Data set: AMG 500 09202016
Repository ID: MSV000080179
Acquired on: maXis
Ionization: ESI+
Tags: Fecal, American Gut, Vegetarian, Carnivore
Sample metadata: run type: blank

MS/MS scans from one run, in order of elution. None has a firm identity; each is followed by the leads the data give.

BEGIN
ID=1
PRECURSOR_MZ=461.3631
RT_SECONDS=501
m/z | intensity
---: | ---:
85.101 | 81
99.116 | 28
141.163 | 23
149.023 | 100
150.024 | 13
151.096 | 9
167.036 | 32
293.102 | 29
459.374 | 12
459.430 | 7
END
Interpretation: C29H49O4+; most likely C29H48O4 as [M+H]+. No structure assigned. Class: Benzene and substituted derivatives.
Peak formulas, by exact mass: 85.101 C6H13+ | 141.163 C10H21+ | 149.023 C8H5O3+ | 151.096 C6H15O4+

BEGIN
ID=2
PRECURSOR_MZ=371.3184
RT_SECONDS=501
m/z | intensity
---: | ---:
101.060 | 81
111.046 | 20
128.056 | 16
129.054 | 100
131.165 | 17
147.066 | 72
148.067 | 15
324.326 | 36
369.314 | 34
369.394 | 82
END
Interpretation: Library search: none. No confident formula.

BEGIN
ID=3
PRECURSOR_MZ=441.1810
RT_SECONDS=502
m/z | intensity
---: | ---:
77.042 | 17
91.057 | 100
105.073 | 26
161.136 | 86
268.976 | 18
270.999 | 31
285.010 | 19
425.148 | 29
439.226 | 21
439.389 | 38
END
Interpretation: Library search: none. No confident formula.

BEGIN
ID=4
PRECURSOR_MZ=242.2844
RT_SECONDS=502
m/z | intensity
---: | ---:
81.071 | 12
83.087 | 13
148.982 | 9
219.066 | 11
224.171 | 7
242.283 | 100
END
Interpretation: Composition C16H36N+; not identified further.

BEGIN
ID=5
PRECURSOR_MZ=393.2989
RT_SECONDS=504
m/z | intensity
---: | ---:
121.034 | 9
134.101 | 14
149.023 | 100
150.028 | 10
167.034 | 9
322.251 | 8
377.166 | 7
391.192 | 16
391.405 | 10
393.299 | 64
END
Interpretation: Best ion formula, uncertain: C22H42NaO4+. This ion alone may not settle the call.

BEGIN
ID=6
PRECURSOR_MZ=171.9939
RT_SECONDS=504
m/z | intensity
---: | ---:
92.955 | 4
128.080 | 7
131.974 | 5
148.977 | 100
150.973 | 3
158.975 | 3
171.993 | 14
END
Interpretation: Likely inorganic or metal-containing ion.

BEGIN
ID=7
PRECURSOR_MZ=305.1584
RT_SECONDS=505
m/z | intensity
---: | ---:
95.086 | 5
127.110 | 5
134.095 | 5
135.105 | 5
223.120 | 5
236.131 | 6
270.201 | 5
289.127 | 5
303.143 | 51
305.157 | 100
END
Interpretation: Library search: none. No confident formula.

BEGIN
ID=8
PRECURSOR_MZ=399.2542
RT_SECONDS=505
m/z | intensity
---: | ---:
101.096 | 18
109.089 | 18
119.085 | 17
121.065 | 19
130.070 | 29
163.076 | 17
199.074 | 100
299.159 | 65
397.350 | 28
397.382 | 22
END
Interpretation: Best ion formula, uncertain: C25H35O4+. This scan alone may not settle the call.

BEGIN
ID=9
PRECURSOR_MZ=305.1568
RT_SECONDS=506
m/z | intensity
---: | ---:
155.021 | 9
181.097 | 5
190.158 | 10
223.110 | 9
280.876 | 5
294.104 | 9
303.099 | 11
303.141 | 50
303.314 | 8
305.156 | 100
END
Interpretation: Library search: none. Formula candidates: C18H25O2S+ 0.09.

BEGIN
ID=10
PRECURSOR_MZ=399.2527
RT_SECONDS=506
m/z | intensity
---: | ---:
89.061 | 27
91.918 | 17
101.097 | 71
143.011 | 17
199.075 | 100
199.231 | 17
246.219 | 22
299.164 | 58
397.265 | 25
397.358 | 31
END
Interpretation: Best ion formula, uncertain: C18H40O7P+.

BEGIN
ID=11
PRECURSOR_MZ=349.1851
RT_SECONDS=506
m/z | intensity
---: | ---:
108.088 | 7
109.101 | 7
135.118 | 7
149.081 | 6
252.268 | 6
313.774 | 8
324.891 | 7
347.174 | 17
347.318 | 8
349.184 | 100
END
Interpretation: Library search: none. No confident formula.

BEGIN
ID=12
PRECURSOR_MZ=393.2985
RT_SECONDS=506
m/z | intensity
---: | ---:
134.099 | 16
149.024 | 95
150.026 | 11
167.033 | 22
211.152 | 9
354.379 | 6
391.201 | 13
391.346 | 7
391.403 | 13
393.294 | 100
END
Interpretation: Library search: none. No confident formula.

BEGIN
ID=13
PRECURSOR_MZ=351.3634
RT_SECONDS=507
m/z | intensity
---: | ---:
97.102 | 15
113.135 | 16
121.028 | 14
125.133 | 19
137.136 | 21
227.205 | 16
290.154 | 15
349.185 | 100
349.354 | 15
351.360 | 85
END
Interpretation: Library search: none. No confident formula.

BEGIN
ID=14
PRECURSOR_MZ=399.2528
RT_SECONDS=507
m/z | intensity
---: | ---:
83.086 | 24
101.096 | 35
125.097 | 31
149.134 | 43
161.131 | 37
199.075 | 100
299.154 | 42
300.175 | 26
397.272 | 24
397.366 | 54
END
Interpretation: Best ion formula, uncertain: C25H35O4+.

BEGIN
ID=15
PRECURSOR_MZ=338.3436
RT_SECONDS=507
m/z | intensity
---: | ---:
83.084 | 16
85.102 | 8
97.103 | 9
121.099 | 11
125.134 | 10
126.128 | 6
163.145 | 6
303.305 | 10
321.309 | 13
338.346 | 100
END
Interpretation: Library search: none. No confident formula. Mass differences fit H2O + NH3 to 303.305.

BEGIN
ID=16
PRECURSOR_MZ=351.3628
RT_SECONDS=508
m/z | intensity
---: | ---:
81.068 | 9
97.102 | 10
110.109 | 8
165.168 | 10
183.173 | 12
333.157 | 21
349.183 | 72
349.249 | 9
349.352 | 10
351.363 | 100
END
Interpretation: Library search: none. No confident formula.

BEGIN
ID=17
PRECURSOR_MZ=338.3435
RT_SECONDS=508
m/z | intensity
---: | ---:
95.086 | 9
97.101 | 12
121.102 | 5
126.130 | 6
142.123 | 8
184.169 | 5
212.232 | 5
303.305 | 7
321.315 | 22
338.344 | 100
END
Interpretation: Composition C22H44NO+; not identified further. This scan alone may not settle the call.

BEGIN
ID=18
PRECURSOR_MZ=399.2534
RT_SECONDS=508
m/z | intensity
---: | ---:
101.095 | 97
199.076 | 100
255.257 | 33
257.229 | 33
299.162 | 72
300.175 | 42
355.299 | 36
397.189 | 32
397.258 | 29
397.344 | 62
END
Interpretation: Best ion formula, uncertain: C25H35O4+.

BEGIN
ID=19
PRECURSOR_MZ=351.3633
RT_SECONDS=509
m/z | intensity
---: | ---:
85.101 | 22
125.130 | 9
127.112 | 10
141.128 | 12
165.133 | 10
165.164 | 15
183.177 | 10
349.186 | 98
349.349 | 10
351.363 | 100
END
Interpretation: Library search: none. No confident formula.

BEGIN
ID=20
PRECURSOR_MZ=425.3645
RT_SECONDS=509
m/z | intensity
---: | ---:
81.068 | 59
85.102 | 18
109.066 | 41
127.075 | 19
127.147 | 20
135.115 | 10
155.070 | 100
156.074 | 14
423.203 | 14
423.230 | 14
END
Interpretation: Tentatively DINCH, CC(C)CCCCCCOC(=O)C1CCCCC1C(=O)OCCCCCCC(C)C or a related isomer (C26H48O4, [M+H]+).
Possible structures for C26H48O4 [M+H]+ (probability): DINCH, CC(C)CCCCCCOC(=O)C1CCCCC1C(=O)OCCCCCCC(C)C, p=0.34 | dinonyl cyclohexane-1,2-dicarboxylate, CCCCCCCCCOC(=O)C1CCCCC1C(=O)OCCCCCCCCC, p=0.04 | other, p=0.62
Peak formulas, by exact mass: 109.066 C7H9O+ | 127.075 C7H11O2+ | 155.070 C8H11O3+

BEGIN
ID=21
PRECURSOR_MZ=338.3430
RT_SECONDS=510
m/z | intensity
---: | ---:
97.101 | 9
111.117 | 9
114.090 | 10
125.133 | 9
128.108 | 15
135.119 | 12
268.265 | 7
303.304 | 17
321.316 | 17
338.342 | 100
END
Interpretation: Likely the lipid FA 22:1 amide (C22H43NO, [M+H]+).

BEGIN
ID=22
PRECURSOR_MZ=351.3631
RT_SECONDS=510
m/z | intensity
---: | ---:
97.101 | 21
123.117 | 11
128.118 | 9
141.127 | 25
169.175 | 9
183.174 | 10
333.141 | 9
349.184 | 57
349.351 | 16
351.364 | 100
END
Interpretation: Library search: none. No confident formula.

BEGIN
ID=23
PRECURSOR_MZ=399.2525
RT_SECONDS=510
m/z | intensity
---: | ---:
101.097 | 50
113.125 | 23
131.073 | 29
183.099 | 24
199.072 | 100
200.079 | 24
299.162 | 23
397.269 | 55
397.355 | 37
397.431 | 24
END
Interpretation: Tentatively Tri(butoxyethyl)phosphate, CCCCOCCOP(=O)(OCCOCCCC)OCCOCCCC (C18H39O7P, [M+H]+).

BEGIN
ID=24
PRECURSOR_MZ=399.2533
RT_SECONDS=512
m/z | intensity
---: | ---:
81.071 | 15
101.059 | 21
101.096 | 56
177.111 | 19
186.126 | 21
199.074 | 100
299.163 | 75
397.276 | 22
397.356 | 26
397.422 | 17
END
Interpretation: Best ion formula, uncertain: C25H35O4+.
Peak formulas, by exact mass: 81.071 C6H9+ | 101.059 C5H9O2+ | 101.096 C6H13O+ | 199.074 C13H11O2+ | 299.163 C19H23O3+

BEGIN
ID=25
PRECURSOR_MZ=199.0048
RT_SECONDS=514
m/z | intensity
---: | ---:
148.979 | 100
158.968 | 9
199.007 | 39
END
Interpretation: Likely inorganic or metal-containing ion.

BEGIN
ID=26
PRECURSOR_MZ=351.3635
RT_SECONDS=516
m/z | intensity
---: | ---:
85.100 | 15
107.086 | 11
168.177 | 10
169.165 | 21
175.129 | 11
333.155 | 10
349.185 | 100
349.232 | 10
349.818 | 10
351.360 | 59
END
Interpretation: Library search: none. No confident formula.

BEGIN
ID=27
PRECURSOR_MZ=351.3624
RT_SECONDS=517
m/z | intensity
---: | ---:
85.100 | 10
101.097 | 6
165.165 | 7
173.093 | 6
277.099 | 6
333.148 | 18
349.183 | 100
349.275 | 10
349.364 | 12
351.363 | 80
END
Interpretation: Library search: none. No confident formula.

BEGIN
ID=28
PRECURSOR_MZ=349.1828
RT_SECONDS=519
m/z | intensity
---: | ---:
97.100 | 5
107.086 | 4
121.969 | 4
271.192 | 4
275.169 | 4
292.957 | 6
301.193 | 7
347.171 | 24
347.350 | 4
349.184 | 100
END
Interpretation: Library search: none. No confident formula.

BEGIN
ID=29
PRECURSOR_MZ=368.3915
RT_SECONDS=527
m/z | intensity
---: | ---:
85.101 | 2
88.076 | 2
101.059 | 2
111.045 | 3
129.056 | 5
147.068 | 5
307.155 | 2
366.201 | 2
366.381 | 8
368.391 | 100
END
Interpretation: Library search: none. No confident formula.

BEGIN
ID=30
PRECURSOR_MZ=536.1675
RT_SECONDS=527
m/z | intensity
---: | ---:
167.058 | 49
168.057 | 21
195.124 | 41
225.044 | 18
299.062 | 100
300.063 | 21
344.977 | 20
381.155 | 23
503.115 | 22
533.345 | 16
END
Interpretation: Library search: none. No confident formula.

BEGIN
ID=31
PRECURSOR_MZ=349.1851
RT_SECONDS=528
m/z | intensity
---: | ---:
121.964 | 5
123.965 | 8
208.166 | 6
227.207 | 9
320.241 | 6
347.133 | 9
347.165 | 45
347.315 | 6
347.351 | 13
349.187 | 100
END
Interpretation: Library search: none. No confident formula. Mass differences fit C2H8NO4P to 208.166.

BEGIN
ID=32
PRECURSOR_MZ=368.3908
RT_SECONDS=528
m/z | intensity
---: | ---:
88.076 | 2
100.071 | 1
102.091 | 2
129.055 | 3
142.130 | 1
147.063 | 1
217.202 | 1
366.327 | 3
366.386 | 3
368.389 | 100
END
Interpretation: Best ion formula, uncertain: C24H50NO+. This scan alone may not settle the call.

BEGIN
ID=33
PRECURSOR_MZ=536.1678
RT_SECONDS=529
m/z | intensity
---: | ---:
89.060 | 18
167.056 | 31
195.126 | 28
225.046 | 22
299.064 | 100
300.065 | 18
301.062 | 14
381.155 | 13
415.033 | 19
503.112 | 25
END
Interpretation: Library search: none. No confident formula.

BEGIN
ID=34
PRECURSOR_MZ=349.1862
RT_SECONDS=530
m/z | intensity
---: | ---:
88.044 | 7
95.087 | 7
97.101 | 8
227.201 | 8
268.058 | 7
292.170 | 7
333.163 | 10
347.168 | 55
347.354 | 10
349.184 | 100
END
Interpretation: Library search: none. No confident formula.
